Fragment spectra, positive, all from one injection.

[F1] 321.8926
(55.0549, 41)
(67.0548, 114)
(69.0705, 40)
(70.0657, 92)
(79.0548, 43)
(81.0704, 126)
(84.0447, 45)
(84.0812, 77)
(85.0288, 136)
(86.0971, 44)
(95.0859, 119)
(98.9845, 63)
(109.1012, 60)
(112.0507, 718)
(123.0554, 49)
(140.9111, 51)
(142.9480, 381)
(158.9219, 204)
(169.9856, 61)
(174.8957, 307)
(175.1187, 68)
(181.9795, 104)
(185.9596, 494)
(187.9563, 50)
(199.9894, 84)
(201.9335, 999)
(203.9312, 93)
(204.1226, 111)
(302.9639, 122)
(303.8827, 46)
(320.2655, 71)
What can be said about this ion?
Reads as inorganic or metal-containing ion. Eluted at 0.3 min.

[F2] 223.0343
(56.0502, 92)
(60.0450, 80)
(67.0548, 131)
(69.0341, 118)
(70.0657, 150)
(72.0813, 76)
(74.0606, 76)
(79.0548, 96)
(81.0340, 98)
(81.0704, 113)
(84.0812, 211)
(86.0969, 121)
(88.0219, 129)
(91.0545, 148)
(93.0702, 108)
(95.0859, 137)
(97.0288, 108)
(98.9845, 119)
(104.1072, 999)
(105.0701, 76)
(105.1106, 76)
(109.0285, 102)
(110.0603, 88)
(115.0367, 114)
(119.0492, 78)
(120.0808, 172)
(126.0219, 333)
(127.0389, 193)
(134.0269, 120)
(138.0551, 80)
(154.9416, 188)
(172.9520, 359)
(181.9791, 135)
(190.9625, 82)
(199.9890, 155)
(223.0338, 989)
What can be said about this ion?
Small ions: 97.0288 C5H5O2+, 81.0340 C5H5O+, 69.0341 C4H5O+, 60.0450 C2H6NO+, 56.0502 C3H6N+. Eluted at 0.4 min.

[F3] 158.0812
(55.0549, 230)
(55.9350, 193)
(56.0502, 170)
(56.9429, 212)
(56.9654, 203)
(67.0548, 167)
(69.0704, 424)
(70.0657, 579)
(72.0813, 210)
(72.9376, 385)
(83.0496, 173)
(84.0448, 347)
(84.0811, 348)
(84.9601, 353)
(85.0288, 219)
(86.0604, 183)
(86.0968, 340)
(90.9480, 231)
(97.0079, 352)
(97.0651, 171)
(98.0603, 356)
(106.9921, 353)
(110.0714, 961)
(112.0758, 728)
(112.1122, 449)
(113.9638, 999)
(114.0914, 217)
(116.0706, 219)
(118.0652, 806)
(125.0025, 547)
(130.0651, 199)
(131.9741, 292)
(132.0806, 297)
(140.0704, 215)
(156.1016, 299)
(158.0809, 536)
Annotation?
Best ion formula, uncertain: C7H12NO3+. This scan alone may not settle the call. Eluted at 0.5 min.

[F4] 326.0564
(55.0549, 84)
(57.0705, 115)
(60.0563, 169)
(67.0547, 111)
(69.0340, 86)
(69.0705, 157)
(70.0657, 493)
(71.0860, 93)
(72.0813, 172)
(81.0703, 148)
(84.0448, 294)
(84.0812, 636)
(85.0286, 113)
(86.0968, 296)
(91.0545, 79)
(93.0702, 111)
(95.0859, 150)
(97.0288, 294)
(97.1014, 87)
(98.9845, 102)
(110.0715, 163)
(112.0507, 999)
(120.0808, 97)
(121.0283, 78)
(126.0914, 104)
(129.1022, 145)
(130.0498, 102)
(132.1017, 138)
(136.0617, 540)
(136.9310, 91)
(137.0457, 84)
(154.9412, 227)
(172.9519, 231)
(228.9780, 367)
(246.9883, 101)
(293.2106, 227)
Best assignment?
Small ions: 112.0507 C4H6N3O+, 86.0968 C5H12N+, 84.0812 C5H10N+, 84.0448 C4H6NO+, 70.0657 C4H8N+. Often a marker: 86.0968 (leucine or isoleucine immonium), 84.0812 (lysine or pipecolate immonium), 84.0448 (glutamate or glutamine fragment); isomers are possible. Eluted at 0.5 min.

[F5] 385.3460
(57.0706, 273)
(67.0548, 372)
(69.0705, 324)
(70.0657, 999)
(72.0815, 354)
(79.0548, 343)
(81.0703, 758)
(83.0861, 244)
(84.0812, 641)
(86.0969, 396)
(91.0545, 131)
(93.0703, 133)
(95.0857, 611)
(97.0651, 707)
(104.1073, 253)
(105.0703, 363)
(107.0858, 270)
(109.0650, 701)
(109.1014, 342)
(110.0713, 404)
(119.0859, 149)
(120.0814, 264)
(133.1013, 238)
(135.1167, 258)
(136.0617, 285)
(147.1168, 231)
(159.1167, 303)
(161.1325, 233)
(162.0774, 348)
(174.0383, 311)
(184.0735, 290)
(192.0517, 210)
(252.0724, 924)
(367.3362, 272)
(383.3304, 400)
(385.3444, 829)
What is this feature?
Losses from the precursor: H2O to 367.3362. Small ions: 97.0651 C6H9O+, 95.0857 C7H11+, 84.0812 C5H10N+, 81.0703 C6H9+, 70.0657 C4H8N+. Often a marker: 84.0812 (lysine or pipecolate immonium), 70.0657 (proline immonium); isomers are possible. Eluted at 0.7 min.

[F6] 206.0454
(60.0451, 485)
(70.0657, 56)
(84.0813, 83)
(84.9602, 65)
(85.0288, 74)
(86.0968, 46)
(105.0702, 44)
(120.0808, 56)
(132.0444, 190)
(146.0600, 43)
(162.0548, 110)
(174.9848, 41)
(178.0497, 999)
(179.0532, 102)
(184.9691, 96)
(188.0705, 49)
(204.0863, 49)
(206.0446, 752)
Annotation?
Fragment formulas: 178.0497 C9H8NO3+, 162.0548 C9H8NO2+, 132.0444 C8H6NO+, 85.0288 C4H5O2+. Best ion formula, uncertain: C10H8NO4+. Eluted at 2.1 min.
Ranked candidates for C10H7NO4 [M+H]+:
  xanthurenic acid, O=C(O)c1cc(O)c2cccc(O)c2n1 (0.33)
  6-hydroxykynurenic acid, O=C(O)c1cc(=O)c2cc(O)ccc2[nH]1 (0.05)
  not listed (0.62)

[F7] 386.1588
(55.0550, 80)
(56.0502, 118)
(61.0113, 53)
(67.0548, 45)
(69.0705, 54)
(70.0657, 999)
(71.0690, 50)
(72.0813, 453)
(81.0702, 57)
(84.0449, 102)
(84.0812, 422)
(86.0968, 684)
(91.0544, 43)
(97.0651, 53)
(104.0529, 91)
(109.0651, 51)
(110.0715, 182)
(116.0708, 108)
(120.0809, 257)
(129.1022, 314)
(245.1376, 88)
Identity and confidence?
Small ions: 120.0809 C8H10N+, 86.0968 C5H12N+, 84.0812 C5H10N+, 72.0813 C4H10N+, 70.0657 C4H8N+. Often a marker: 120.0809 (phenylalanine immonium), 84.0812 (lysine or pipecolate immonium), 70.0657 (proline immonium); isomers are possible. Eluted at 2.3 min.

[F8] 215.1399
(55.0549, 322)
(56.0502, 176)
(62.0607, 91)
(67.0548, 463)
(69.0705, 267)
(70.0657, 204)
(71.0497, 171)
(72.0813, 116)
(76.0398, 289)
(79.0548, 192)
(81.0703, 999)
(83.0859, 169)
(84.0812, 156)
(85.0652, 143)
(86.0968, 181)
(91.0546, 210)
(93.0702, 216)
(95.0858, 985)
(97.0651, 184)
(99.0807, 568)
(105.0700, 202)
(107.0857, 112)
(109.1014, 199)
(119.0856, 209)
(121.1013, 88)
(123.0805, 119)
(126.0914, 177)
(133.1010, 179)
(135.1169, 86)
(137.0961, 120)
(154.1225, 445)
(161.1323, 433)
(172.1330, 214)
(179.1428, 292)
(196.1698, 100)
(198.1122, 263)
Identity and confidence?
[M+H]+ of C10H18N2O3; best candidate, uncertain: Dethiobiotin, CC1NC(=O)NC1CCCCCC(=O)O. This scan alone may not settle the call. Eluted at 2.3 min.
Ranked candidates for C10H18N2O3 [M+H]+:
  Dethiobiotin, CC1NC(=O)NC1CCCCCC(=O)O (0.55)
  not listed (0.45)

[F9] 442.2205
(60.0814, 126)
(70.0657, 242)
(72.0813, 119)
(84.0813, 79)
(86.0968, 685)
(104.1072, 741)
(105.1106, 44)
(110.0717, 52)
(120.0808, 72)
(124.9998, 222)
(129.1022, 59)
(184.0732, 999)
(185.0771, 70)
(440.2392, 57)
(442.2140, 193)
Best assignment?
Assigned ions: 184.0732 C5H15NO4P+, 104.1072 C5H14NO+, 86.0968 C5H12N+, 70.0657 C4H8N+. C18H37NO9P+; most likely C18H36NO9P as [M+H]+. No structure assigned. Likely class: Glycerophospholipids. Eluted at 2.4 min.

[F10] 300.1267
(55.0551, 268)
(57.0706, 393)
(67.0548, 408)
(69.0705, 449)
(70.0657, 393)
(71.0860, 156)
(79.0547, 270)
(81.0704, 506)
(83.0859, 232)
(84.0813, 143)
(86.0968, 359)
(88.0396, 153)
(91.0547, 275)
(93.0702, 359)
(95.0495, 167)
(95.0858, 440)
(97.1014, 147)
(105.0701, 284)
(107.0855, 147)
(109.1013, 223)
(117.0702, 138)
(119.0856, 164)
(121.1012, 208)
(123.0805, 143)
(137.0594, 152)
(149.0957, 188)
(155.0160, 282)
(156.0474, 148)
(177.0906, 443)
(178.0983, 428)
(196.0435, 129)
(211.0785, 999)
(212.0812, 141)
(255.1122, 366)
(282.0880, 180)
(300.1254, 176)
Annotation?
Candidate ion formulas, none certain: C14H22NO4S+ 0.70. The first would be C14H21NO4S as [M+H]+. If C14H22NO4S+: fragment formulas: 211.0785 C11H15O2S+, 81.0704 C6H9+, 69.0705 C5H9+. Eluted at 2.4 min.

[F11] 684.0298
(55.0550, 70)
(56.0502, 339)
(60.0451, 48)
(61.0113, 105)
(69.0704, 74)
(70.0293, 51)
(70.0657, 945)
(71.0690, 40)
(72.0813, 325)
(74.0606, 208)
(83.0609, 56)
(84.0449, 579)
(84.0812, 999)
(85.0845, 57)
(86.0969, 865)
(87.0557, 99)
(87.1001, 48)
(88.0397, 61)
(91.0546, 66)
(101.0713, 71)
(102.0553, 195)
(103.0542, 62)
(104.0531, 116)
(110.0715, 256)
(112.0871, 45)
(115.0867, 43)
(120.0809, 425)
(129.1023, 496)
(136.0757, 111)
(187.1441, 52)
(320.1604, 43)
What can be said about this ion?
Small ions: 120.0809 C8H10N+, 86.0969 C5H12N+, 84.0812 C5H10N+, 84.0449 C4H6NO+, 70.0657 C4H8N+. Often a marker: 120.0809 (phenylalanine immonium), 86.0969 (leucine or isoleucine immonium), 84.0812 (lysine or pipecolate immonium); isomers are possible. Eluted at 2.4 min.

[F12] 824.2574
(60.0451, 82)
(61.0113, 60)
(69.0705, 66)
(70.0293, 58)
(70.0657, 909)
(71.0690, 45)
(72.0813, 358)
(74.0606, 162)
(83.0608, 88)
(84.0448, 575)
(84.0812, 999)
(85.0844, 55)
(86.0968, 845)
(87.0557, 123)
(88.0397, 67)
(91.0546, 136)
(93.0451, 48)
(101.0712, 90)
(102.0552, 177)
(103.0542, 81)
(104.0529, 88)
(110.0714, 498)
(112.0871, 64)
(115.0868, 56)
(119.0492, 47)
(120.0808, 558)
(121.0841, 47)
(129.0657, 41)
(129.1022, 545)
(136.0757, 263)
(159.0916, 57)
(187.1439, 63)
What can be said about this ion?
Small ions: 120.0808 C8H10N+, 86.0968 C5H12N+, 84.0812 C5H10N+, 84.0448 C4H6NO+, 70.0657 C4H8N+. Often a marker: 120.0808 (phenylalanine immonium), 86.0968 (leucine or isoleucine immonium), 84.0812 (lysine or pipecolate immonium); isomers are possible. Eluted at 2.4 min.

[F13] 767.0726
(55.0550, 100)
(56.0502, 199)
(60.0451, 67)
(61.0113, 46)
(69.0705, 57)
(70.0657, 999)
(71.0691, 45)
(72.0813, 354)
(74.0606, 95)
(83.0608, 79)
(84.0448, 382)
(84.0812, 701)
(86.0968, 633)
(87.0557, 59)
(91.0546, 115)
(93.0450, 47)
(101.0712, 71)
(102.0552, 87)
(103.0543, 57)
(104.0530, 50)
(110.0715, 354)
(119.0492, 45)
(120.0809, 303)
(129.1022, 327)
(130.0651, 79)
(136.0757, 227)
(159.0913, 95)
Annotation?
Small ions: 86.0968 C5H12N+, 84.0812 C5H10N+, 84.0448 C4H6NO+, 72.0813 C4H10N+, 70.0657 C4H8N+. Often a marker: 86.0968 (leucine or isoleucine immonium), 84.0812 (lysine or pipecolate immonium), 84.0448 (glutamate or glutamine fragment); isomers are possible. Eluted at 2.5 min.

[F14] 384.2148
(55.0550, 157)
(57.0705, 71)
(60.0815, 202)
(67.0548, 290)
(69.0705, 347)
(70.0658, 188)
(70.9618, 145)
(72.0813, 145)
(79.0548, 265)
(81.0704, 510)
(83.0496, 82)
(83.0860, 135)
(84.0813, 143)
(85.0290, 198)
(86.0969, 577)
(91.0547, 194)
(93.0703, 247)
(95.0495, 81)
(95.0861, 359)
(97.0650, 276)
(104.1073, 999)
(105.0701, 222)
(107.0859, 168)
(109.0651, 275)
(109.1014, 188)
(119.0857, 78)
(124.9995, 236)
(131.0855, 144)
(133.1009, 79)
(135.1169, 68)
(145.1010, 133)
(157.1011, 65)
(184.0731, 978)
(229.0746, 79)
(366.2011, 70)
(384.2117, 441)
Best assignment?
Assigned ions: 184.0731 C5H15NO4P+, 104.1073 C5H14NO+, 86.0969 C5H12N+, 81.0704 C6H9+. A weak lead: LPC 8:0, C16H34NO7P, [M+H]+. Eluted at 2.5 min.

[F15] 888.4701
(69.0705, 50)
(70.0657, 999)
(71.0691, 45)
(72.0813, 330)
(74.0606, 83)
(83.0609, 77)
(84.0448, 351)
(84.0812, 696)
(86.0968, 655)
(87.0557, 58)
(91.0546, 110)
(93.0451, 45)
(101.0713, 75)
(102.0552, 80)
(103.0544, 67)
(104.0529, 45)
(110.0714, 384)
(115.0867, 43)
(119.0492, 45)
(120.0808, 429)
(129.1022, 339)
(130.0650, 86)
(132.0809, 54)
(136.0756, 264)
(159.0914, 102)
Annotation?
Small ions: 120.0808 C8H10N+, 110.0714 C5H8N3+, 86.0968 C5H12N+, 84.0812 C5H10N+, 70.0657 C4H8N+. Often a marker: 120.0808 (phenylalanine immonium), 110.0714 (histidine immonium), 86.0968 (leucine or isoleucine immonium); isomers are possible. Eluted at 2.5 min.

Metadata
Sample origin: Mus musculus
Instrument: Q Exactive Plus
Study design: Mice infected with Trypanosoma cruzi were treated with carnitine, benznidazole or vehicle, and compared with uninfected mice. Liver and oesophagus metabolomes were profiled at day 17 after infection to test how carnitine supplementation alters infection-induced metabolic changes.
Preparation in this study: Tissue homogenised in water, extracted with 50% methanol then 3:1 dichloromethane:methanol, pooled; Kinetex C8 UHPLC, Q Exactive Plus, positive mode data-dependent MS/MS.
Health: acute Chagas disease
Time: 17 days after infection
Strain: C3H/HeJ
Material: oesophagus
Treatment: infected, carnitine
Method: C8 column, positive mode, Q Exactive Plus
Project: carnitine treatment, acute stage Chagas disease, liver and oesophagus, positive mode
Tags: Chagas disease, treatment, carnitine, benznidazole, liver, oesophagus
